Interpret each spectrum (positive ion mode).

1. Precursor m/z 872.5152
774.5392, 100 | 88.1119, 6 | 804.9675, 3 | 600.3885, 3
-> Precursor loses H3PO4 to 774.5392. Small ions: 88.1119 C5H14N+. Formula: undetermined. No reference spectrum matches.

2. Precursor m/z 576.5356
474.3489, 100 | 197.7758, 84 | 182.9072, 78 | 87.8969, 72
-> Reads as inorganic or metal-containing ion.

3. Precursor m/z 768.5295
179.9823, 100 [C2H8KNO4P+] | 768.5263, 47 [C41H80KNO7P+ precursor] | 81.5621, 24 | 165.4239, 23 | 88.1974, 19 | 91.3634, 18
-> Likely the lipid PE O-36:2 (C41H80NO7P, [M+K]+). Another ion of the same compound would help confirm this.

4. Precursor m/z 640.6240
622.6128, 100 [C40H80NO3+ loss of H2O] | 60.0448, 24 [C2H6NO+] | 282.2786, 18 [C18H36NO+] | 264.2679, 16 [C18H34N+] | 283.2603, 15 | 243.9649, 12 | 57.9932, 10 [CNO2+]
-> Likely the lipid Cer 40:0;O3 (C40H81NO4, [M+H]+).

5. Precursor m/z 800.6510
184.0733, 100 [C5H15NO4P+]
-> Likely the lipid PC O-38:2 (C46H90NO7P, [M+H]+).

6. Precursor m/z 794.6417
184.0733, 100 [C5H15NO4P+] | 132.1385, 5 [C7H18NO+] | 59.0494, 4 | 86.0963, 4 | 374.0302, 4 | 617.5575, 3
-> Best ion formula, uncertain: C47H89NO6P+.

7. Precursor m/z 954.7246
264.2687, 100 [C18H34N+] | 252.2681, 12 [C17H34N+] | 954.7148, 8 [C54H100NO12+ precursor] | 630.6177, 8 [C42H80NO2+] | 612.6017, 8 | 748.1172, 6 | 670.1766, 6 | 215.8843, 5
-> A weak lead: Hex2Cer 42:2;O2, C54H101NO13, [M+H-H2O]+.

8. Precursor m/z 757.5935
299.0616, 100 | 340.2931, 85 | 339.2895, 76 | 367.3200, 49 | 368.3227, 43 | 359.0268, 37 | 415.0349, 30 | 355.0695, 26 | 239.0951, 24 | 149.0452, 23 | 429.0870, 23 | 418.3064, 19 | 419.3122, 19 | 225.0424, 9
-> Reads as siloxane background ion.

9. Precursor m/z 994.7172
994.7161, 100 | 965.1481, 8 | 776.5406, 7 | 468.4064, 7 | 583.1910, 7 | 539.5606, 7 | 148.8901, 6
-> Ion formula C54H101NNaO13+; adduct and structure open. Another ion of the same compound would help confirm this.

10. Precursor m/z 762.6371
184.0733, 100 [C5H15NO4P+]
-> Likely the lipid PC O-35:0 (C43H88NO7P, [M+H]+).

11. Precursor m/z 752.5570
164.0083, 100 [C2H8NNaO4P+] | 709.5172, 92 [C39H75NaO7P+ loss of C2H5N] | 752.5575, 74 [C41H80NNaO7P+ precursor] | 88.1121, 66 [C5H14N+] | 120.9664, 32 | 307.2993, 28 [C21H39O+] | 611.5346, 17 [C39H72NaO3+ loss of C2H8NO4P] | 589.5526, 11 [C37H74NaO3+ loss of C4H6NO4P] | 441.2308, 11 | 524.3731, 9 [C26H55NO7P+] | 81.0700, 8 [C6H9+] | 275.8182, 8 | 489.6599, 8 | 202.1826, 7
-> Best ion formula, uncertain: C41H80NNaO7P+.

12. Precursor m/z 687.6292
687.6286, 100 [C45H83O4+ precursor] | 89.0598, 15 | 81.0697, 13 [C6H9+] | 203.0446, 12 | 640.2896, 12 | 59.0494, 11 [C3H7O+] | 97.1011, 11 [C7H13+] | 219.2553, 11 | 332.8545, 11 | 161.9810, 10 | 83.0856, 10 [C6H11+]
-> Best ion formula, uncertain: C45H83O4+.

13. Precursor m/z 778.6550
116.1435, 100 [C7H18N+] | 262.2525, 88 [C18H32N+] | 735.5241, 12 | 778.6646, 10 [C47H88NO7+ precursor] | 113.0693, 7 | 74.9625, 7
-> C47H88NO7+; most likely C47H89NO8 as [M+H-H2O]+. No structure assigned.

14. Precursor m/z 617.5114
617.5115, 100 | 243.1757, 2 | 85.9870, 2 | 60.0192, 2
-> Ion formula C37H70NaO5+; adduct and structure open. Another ion of the same compound would help confirm this.

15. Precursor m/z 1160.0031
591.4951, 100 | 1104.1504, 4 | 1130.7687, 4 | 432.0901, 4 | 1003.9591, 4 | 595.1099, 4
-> Ion formula C70H136NaO10+; adduct and structure open. Another ion of the same compound would help confirm this. Much of the strong signal is not assigned to this ion.

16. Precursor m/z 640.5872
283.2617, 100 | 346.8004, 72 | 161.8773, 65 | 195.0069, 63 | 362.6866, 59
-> Ion formula C39H78NO5+; adduct and structure open. Much of the strong signal is not assigned to this ion.

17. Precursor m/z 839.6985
184.0733, 100 [C5H15NO4P+]
-> C49H96N2O6P+; most likely C49H95N2O6P as [M+H]+. No structure assigned.

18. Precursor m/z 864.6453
146.9817, 100 [C2H5NaO4P+] | 681.5778, 50 | 864.6429, 40 [C48H92NNaO8P+ precursor] | 454.2487, 31 | 453.3030, 29 | 426.5203, 28 | 255.8216, 28 | 78.9018, 23
-> A weak lead: PC 40:2, C48H92NO8P, [M+Na]+.

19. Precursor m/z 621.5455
339.2894, 100 [C21H39O3+] | 603.5256, 26 | 265.2513, 26 | 264.2688, 11 | 617.3074, 10 | 83.0857, 9 [C6H11+] | 95.0856, 8 [C7H11+] | 226.9753, 7 | 263.0090, 7 | 108.1124, 7 | 115.0017, 6 [C4H3O4+] | 69.0699, 6 [C5H9+] | 71.0858, 6 [C5H11+] | 54.0732, 6
-> Best ion formula, uncertain: C39H73O5+.

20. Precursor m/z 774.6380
184.0734, 100 [C5H15NO4P+] | 633.5829, 9 [C41H77O4+ loss of C3H12NO3P] | 91.3669, 8
-> C44H89NO7P+; most likely C44H88NO7P as [M+H]+. No structure assigned.

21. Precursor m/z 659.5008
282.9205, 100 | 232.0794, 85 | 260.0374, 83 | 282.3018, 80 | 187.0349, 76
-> Ion formula C39H72KO5+; adduct and structure open. Another ion of the same compound would help confirm this. Much of the strong signal is not assigned to this ion.

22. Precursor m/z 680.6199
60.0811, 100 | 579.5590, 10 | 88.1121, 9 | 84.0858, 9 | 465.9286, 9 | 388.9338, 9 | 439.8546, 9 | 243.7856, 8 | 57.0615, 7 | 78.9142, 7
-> Small ions: 88.1121 C5H14N+, 60.0811 C3H10N+. Candidate ion formulas, none certain: C42H82NO5+ (score 0.34, explains 45%). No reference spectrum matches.

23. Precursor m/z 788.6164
184.0733, 100 [C5H15NO4P+] | 185.0768, 10
-> C44H87NO8P+; most likely C44H86NO8P as [M+H]+. No structure assigned.

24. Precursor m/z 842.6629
184.0733, 100 [C5H15NO4P+]
-> C48H93NO8P+; most likely C48H92NO8P as [M+H]+. No structure assigned.

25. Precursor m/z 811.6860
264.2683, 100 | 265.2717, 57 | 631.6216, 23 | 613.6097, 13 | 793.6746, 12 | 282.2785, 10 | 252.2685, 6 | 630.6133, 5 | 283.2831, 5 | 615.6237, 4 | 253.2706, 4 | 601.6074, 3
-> Ion formula C48H92NO8+; adduct and structure open. The selected precursor is its M+1 isotope peak.

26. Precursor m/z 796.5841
164.0082, 100 [C2H8NNaO4P+] | 655.5602, 68 | 796.5820, 41 [C43H84NNaO8P+ precursor] | 633.5794, 40 | 120.9659, 25 | 184.0738, 25 | 380.2713, 14 | 364.3035, 11
-> Best ion formula, uncertain: C43H84NNaO8P+.

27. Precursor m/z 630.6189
264.2685, 100 [C18H34N+] | 282.2787, 16 [C18H36NO+] | 252.2684, 10 [C17H34N+] | 612.6066, 9 [C42H78NO+ loss of H2O] | 630.6198, 9 [C42H80NO2+ precursor]
-> A weak lead: Cer 42:2;O2, C42H81NO3, [M+H-H2O]+.

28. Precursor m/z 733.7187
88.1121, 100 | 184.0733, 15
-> Small ions: 88.1121 C5H14N+. Candidate ion formulas, none certain: C47H93N2O3+ (score 0.50, explains 48%). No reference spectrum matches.

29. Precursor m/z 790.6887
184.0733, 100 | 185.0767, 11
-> Likely the lipid SM 40:0;O2 (C45H93N2O6P, [M+H]+). The selected precursor is its M+1 isotope peak.

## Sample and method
Organism: Homo sapiens
Acquired on: Thermo Q Exactive Orbitrap
Run details: extract: butanol-methanol 1:1; genotype: THEM6 knockout 1 (CRISPR); strain: 22Rv1; material: prostate cancer cells; condition: 22rv1_T6_KO1; chromatography: Reversed phase; Acquity CSH C18 (100 x 2.1mm, 1.7um)
Study: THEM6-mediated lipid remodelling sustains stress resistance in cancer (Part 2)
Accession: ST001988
